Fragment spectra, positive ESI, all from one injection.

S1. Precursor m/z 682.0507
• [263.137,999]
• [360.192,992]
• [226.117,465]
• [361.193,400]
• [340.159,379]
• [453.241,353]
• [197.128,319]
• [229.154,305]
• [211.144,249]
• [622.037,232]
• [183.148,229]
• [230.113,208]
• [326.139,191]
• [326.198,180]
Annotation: Formula: undetermined. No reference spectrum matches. tR 264 s.

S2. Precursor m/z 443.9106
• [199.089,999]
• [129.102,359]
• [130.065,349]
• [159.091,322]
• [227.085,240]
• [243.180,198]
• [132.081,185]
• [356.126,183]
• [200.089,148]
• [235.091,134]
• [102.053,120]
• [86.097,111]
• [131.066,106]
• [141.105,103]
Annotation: Small ions: 102.053 C4H8NO2+, 86.097 C5H12N+. Formula: undetermined. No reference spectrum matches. tR 270 s.

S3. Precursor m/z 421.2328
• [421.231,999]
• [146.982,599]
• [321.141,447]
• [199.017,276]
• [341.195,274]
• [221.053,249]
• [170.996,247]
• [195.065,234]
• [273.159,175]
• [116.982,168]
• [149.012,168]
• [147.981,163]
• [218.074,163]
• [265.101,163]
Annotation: Tentatively Tri(butoxyethyl)phosphate, CCCCOCCOP(=O)(OCCOCCCC)OCCOCCCC (C18H39O7P, [M+Na]+). tR 819 s.

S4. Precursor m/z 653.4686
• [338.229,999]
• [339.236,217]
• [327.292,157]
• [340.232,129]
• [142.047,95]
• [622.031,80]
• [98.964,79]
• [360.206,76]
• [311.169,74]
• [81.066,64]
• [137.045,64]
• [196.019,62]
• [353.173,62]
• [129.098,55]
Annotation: Tentative composition C34H66N2NaO8+. This ion alone may not settle the call. tR 377 s.
Annotated peaks: 137.045 C4H9O5+; 142.047 C4H9NNaO3+; 311.169 C13H27O8+; 338.229 C17H33NNaO4+

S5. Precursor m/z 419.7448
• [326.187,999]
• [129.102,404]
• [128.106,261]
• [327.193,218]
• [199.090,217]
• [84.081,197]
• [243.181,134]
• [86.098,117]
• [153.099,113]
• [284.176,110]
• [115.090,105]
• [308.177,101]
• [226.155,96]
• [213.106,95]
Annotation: Small ions: 86.098 C5H12N+, 84.081 C5H10N+. Possible markers: 84.081 (lysine or pipecolate immonium). Formula: undetermined. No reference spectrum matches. tR 257 s.

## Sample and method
Source given for the study: environmental samples
MS platform: maXis
Preparation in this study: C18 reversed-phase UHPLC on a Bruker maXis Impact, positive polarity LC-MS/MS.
Setting: cave
Material: bacterial isolate
Data set: Cave Bacteria Metabolic Profiling
MassIVE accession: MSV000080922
